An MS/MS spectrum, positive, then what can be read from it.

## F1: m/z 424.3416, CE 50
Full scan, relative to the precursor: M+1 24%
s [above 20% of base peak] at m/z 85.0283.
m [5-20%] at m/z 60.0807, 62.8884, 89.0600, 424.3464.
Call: Composition C25H46NO4+; not identified further. Likely class: Fatty Acyls. (p = 1.00). Observed at 1.4 min.

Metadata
Mass spectrometer: Thermo Orbitrap Exploris 240
Run type: pooled QC
Sample: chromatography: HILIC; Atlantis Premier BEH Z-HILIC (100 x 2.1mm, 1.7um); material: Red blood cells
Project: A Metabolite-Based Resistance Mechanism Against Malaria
